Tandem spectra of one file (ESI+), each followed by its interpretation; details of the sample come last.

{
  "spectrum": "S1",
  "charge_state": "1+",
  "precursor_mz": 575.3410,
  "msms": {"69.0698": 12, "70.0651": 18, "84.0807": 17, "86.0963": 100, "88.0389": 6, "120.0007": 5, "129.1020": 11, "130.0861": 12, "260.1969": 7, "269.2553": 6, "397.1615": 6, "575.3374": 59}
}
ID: Low-mass fragments fit 130.0861 C6H12NO2+, 129.1020 C6H13N2O+, 88.0389 C3H6NO2+, 86.0963 C5H12N+, 84.0807 C5H10N+, 70.0651 C4H8N+, 69.0698 C5H9+. Possible markers: 86.0963 (leucine or isoleucine immonium), 84.0807 (lysine or pipecolate immonium), 70.0651 (proline immonium). No confident formula. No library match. RT 3.5 min.

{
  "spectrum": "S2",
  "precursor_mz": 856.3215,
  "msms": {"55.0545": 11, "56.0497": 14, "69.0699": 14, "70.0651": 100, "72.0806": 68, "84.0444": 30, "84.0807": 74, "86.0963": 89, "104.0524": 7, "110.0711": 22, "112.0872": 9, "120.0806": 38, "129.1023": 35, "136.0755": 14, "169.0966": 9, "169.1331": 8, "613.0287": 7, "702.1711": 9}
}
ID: Low-mass fragments fit 169.1331 C9H17N2O+, 169.0966 C8H13N2O2+, 136.0755 C8H10NO+, 129.1023 C6H13N2O+, 120.0806 C8H10N+, 112.0872 C5H10N3+, 110.0711 C5H8N3+, 86.0963 C5H12N+, 84.0807 C5H10N+, 84.0444 C4H6NO+, 72.0806 C4H10N+, 70.0651 C4H8N+, 69.0699 C5H9+, 56.0497 C3H6N+, 55.0545 C4H7+. Possible markers: 120.0806 (phenylalanine immonium), 110.0711 (histidine immonium), 86.0963 (leucine or isoleucine immonium). No confident formula. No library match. RT 5.0 min.

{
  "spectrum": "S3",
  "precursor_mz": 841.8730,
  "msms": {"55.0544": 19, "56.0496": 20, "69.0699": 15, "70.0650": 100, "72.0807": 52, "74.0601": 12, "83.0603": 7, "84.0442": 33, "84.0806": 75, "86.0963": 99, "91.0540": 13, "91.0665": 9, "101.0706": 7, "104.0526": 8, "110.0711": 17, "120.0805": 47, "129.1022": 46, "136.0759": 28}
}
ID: Low-mass fragments fit 136.0759 C8H10NO+, 129.1022 C6H13N2O+, 120.0805 C8H10N+, 110.0711 C5H8N3+, 101.0706 C4H9N2O+, 91.0540 C7H7+, 86.0963 C5H12N+, 84.0806 C5H10N+, 84.0442 C4H6NO+, 83.0603 C4H7N2+, 74.0601 C3H8NO+, 72.0807 C4H10N+, 70.0650 C4H8N+, 69.0699 C5H9+, 56.0496 C3H6N+, 55.0544 C4H7+. Possible markers: 136.0759 (tyrosine immonium), 120.0805 (phenylalanine immonium), 110.0711 (histidine immonium). No confident formula. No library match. RT 5.0 min.

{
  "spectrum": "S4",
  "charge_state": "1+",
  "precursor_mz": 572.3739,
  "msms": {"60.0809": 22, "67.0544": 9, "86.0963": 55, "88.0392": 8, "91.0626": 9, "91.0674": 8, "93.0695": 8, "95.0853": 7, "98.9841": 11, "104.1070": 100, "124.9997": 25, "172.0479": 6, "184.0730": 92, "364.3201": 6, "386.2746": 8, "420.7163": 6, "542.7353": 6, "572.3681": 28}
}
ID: Low-mass fragments fit 104.1070 C5H14NO+, 95.0853 C7H11+, 93.0695 C7H9+, 88.0392 C3H6NO2+, 86.0963 C5H12N+, 67.0544 C5H7+, 60.0809 C3H10N+. Possible markers: 104.1070 (choline). No confident formula. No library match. RT 7.8 min.

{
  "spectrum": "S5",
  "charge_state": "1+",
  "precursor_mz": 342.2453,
  "msms": {"57.0701": [4, "C4H9+"], "58.9951": [25, "C2H3S+"], "86.0058": [4, "C3H4NS+"], "86.9899": [10, "C3H3OS+"], "105.0006": [4, "C3H5O2S+"], "206.9714": 4, "296.2389": 12, "342.2459": [100, "C19H36NO2S+ precursor"]}
}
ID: Tentative composition C19H36NO2S+. Estimated probability 0.83. RT 9.1 min.

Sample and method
Organism or sample type: Mus musculus
Instrument: Q Exactive
Preparation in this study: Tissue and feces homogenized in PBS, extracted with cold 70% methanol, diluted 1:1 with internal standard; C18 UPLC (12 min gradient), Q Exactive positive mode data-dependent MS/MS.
Extract: 70% methanol
Material: jejunum
Genotype: wild type
Data set: BAAT knockout mouse metabolome
Keywords: Mouse, bile acid, BAAT
